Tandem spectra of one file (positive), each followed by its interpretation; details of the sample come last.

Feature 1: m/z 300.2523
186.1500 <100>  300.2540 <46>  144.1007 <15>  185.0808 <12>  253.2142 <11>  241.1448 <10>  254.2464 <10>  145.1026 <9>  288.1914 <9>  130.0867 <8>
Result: Ion formula C17H34NO3+; adduct and structure open. A better scan would help confirm this. tR 243 s.

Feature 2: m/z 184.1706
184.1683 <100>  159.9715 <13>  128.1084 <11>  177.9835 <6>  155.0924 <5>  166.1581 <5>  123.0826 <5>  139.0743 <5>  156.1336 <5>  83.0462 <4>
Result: Best ion formula, uncertain: C11H22NO+. A better scan would help confirm this. tR 250 s.

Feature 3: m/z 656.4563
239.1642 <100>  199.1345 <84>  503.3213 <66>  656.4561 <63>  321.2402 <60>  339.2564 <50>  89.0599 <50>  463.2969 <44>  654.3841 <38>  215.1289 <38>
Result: Low-mass fragments fit 89.0599 C4H9O2+. Often a marker: 89.0599 (polyethylene glycol unit); isomers are possible. tR 257 s.

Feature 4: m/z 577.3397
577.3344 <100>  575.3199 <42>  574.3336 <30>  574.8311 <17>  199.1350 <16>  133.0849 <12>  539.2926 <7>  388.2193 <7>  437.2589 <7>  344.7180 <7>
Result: Best ion formula, uncertain: C32H49O9+. A better scan would help confirm this. tR 261 s.

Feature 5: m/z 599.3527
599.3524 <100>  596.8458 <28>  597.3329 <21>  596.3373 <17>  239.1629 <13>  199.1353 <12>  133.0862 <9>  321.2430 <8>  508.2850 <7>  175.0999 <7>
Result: Low-mass fragments fit 133.0862 C6H13O3+. Often a marker: 133.0862 (polyethylene glycol unit); isomers are possible. tR 262 s.

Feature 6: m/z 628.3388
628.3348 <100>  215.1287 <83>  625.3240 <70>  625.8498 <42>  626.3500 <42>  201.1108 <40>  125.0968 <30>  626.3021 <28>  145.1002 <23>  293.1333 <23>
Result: Unknown. tR 267 s.

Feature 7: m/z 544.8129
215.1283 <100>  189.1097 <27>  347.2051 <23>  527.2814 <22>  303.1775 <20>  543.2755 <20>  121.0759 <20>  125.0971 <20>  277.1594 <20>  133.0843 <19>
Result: Low-mass fragments fit 121.0759 C7H9N2+. tR 272 s.

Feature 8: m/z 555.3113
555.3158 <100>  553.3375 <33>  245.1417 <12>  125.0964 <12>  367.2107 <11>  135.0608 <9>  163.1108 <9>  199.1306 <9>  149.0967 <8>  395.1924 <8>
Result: Best ion formula, uncertain: C27H48NaO10+. This ion alone may not settle the call. tR 281 s.

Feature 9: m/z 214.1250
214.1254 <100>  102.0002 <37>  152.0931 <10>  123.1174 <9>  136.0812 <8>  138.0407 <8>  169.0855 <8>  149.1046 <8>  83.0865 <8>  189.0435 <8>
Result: Low-mass fragments fit 123.1174 C9H15+. tR 289 s.

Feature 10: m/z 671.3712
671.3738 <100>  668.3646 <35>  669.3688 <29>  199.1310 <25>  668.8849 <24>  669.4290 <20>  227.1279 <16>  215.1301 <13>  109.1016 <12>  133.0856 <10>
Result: Low-mass fragments fit 133.0856 C6H13O3+, 109.1016 C8H13+. Often a marker: 133.0856 (polyethylene glycol unit); isomers are possible. tR 291 s.

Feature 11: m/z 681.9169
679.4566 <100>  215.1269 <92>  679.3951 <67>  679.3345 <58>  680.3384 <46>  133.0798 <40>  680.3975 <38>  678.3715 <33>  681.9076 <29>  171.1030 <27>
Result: No annotation. tR 297 s.

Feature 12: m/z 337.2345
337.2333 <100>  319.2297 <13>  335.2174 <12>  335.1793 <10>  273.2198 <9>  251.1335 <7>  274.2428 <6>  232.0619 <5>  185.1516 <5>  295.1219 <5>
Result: Ion formula C18H34NaO4+; adduct and structure open. A better scan would help confirm this. tR 301 s.

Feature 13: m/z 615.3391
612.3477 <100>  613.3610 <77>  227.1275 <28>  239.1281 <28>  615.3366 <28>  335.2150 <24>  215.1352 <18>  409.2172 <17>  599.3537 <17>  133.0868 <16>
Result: No annotation. tR 310 s.

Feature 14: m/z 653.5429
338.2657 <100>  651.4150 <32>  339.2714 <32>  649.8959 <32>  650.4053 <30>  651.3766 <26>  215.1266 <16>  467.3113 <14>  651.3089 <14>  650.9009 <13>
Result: Ion formula C36H74N2NaO6+; adduct and structure open. This ion alone may not settle the call. tR 346 s.

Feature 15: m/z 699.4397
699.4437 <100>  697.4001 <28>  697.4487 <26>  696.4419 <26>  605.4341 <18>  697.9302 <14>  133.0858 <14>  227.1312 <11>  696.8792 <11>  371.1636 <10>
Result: Low-mass fragments fit 133.0858 C6H13O3+. Often a marker: 133.0858 (polyethylene glycol unit); isomers are possible. tR 347 s.

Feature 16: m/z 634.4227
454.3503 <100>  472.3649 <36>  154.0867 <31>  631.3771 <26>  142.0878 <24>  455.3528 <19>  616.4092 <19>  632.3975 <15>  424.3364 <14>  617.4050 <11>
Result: Low-mass fragments fit 154.0867 C8H12NO2+. tR 352 s.

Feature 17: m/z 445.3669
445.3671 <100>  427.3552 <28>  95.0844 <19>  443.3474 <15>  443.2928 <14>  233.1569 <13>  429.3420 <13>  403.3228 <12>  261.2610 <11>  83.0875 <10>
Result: Best ion formula, uncertain: C29H49O3+. tR 361 s.

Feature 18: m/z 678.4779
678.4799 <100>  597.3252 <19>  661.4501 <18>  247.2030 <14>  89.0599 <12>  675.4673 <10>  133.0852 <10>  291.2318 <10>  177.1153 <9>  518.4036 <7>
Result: Best ion formula, uncertain: C35H68NO11+. tR 372 s.

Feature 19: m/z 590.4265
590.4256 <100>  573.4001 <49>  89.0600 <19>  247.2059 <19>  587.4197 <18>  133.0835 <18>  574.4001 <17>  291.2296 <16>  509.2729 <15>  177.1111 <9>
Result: [M+NH4]+ of C31H56O9, probably CCCCCCCCCc1ccc(OCCOCCOCCOCCOCCOCCOCCOCCO)cc1. Class: Phenol ethers. Estimated probability 0.71. tR 374 s.
Assigned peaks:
- 247.2059 = C17H27O+
- 573.4001 = C31H57O9+ (loss of NH3)
Possible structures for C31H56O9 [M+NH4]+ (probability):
- CCCCCCCCCc1ccc(OCCOCCOCCOCCOCCOCCOCCOCCO)cc1: 71%
- other: 29%

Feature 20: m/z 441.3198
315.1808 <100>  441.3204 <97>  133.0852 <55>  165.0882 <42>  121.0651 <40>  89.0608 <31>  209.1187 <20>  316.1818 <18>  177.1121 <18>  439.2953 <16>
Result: Best ion formula, uncertain: C25H45O6+. Class: Phenol ethers. Estimated probability 0.58. tR 377 s.
Assigned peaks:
- 121.0651 = C8H9O+
- 315.1808 = C16H27O6+
- 441.3204 = C25H45O6+ (precursor)
Possible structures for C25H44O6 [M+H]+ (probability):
- CCCCCCCCCc1ccc(OCCOCCOCCOCCOCCO)cc1: 38%
- CCCCCCCCCOCCOCCOCCOCCOCCOc1ccccc1: 6%
- other: 56%

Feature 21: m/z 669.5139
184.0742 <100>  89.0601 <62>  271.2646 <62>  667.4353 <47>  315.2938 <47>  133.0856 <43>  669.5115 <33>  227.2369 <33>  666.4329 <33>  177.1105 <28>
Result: Low-mass fragments fit 133.0856 C6H13O3+, 89.0601 C4H9O2+. Often a marker: 133.0856 (polyethylene glycol unit), 89.0601 (polyethylene glycol unit); isomers are possible. tR 428 s.

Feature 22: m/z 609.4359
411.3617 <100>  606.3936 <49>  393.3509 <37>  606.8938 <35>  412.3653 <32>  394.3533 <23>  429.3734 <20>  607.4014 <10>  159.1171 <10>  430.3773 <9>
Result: Neutral losses: C6H12O6 to 429.3734. Low-mass fragments fit 159.1171 C12H15+. tR 433 s.

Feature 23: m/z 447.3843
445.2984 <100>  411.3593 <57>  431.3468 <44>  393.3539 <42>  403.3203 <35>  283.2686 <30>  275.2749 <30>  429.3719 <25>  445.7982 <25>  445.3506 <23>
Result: Neutral losses: H2O to 429.3719. tR 434 s.

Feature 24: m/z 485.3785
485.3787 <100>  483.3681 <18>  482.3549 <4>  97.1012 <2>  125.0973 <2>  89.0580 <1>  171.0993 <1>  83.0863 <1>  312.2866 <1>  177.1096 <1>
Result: Best ion formula, uncertain: C26H54NaO6+. A better scan would help confirm this. tR 457 s.

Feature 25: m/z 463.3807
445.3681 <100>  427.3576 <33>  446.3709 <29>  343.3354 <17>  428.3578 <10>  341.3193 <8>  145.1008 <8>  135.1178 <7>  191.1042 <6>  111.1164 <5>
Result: Ion C29H51O4+, likely [M+H]+ of C29H50O4; structure open. Estimated probability 0.88. tR 458 s.
Assigned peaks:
- 111.1164 = C8H15+
- 145.1008 = C11H13+
- 341.3193 = C25H41+
- 343.3354 = C25H43+
- 427.3576 = C29H47O2+ (loss of 2 H2O)
- 445.3681 = C29H49O3+ (loss of H2O)
Possible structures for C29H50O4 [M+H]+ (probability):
- CCC(CCC(C)C1CCC2C3COC(=O)C4CC(O)C(O)CC4(C)C3CCC12C)C(C)C: 10%
- other: 90%

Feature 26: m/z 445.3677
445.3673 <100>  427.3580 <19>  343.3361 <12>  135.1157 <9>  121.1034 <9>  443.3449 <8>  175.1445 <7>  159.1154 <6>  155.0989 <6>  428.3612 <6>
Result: Ion formula C29H49O3+; adduct and structure open. tR 459 s.

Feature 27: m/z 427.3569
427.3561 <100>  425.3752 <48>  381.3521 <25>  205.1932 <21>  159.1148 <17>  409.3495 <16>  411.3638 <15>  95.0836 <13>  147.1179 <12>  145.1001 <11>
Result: Ion formula C29H47O2+; adduct and structure open. tR 486 s.

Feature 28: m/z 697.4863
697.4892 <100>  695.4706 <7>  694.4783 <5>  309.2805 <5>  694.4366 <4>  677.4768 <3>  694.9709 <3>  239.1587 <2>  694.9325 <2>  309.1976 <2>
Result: Unknown. tR 498 s.

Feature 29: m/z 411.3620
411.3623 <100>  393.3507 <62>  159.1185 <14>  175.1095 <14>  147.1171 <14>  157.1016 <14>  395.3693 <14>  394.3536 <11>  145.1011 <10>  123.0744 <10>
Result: Ion C29H47O+, likely [M+H]+ of C29H46O; structure open. tR 507 s.

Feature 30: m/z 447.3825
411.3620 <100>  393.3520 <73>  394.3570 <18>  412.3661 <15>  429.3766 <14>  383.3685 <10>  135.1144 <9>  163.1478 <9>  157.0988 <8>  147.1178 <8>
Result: Best ion formula, uncertain: C29H51O3+. This ion alone may not settle the call. Estimated probability 0.52. tR 508 s.
Assigned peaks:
- 163.1478 = C12H19+
- 383.3685 = C28H47+ (loss of CH2O2 + H2O)
- 393.3520 = C29H45+ (loss of 3 H2O)
- 411.3620 = C29H47O+ (loss of 2 H2O)
